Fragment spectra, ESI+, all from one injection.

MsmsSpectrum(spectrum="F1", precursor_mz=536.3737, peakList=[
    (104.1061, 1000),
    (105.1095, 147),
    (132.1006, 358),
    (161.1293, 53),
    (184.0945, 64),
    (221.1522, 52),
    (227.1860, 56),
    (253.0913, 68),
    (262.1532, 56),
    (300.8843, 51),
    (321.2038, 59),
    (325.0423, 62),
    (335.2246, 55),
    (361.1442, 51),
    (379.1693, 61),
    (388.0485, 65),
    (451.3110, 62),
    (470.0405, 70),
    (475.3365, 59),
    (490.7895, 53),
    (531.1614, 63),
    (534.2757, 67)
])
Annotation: Tentatively the lipid LPC 19:1 (C27H54NO7P, [M+H]+). Observed at 357 s.
Assigned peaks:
221.1522 C14H21O2+
184.0945 C9H14NO3+
132.1006 C6H14NO2+
104.1061 C5H14NO+

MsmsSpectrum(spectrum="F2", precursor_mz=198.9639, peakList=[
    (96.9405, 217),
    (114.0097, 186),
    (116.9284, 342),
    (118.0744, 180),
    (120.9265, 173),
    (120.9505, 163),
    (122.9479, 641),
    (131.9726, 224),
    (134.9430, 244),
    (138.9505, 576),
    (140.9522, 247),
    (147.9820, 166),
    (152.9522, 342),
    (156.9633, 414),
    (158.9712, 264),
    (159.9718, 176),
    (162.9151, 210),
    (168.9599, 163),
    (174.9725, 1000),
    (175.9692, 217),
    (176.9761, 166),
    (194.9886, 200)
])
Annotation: Reads as inorganic or metal-containing ion. This scan alone may not settle the call. Observed at 95 s.

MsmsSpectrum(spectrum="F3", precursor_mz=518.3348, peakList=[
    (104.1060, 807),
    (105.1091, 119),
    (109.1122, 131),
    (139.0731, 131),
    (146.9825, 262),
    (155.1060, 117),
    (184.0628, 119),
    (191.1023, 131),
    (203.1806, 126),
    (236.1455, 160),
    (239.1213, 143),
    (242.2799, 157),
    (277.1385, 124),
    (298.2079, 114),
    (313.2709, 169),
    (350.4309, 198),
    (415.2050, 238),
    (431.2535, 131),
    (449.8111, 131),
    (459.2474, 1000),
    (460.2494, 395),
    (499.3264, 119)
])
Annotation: Ion formula probably C23H52NO9S+. This spectrum alone may not be enough to confirm it. Observed at 375 s.

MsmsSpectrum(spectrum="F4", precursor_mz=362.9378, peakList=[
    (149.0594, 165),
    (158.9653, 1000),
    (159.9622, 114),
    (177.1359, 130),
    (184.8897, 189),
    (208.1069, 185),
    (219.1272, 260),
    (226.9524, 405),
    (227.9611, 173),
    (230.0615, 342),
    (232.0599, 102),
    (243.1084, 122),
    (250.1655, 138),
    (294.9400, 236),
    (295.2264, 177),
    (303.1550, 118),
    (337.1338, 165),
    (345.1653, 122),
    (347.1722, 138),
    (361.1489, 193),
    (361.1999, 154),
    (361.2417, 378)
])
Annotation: Reads as inorganic or metal-containing ion. This scan alone may not settle the call. Observed at 568 s.

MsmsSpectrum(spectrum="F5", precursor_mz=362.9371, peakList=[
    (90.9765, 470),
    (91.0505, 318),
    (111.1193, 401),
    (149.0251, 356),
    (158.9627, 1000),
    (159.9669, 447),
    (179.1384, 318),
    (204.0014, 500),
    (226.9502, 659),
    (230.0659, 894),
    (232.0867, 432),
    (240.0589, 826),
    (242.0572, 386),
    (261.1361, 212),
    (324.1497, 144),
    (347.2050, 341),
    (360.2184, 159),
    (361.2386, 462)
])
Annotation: Reads as inorganic or metal-containing ion. This scan alone may not settle the call. Observed at 599 s.

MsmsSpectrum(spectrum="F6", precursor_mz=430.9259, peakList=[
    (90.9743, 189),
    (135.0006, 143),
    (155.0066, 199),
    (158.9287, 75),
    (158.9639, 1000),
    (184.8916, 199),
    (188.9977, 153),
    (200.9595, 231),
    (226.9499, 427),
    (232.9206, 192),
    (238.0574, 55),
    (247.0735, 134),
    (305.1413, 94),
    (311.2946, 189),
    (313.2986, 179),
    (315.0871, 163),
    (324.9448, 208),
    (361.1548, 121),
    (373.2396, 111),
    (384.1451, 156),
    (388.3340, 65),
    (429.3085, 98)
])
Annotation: Reads as inorganic or metal-containing ion. This scan alone may not settle the call. Observed at 581 s.

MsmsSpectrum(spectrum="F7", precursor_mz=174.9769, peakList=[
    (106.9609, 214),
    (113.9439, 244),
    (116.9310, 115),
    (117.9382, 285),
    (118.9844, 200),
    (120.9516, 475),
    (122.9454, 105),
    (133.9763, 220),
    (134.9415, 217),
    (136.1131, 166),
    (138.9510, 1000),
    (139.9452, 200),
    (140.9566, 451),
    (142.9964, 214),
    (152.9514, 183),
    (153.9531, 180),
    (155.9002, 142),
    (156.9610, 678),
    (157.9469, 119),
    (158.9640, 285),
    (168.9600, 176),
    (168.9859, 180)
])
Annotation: Reads as inorganic or metal-containing ion. This scan alone may not settle the call. Observed at 133 s.

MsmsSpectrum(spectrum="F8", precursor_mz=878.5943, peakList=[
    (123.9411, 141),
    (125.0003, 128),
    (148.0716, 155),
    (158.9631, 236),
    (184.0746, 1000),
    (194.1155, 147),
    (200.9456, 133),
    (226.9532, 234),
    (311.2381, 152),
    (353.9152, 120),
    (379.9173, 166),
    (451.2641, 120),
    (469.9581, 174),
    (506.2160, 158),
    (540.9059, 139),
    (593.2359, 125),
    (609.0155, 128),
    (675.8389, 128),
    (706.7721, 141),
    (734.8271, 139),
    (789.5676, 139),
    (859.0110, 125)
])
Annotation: Ion formula probably C47H86NNaO10P+. This ion alone may not settle the call. Some main peaks are unassigned, so the spectrum may be mixed. Observed at 571 s.

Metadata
Species: Acropora yongei
Acquired on: maXis
Method: C18 UPLC, positive ESI, maXis Q-TOF
Material: coral tissue extract
Extract: 70% methanol
Title: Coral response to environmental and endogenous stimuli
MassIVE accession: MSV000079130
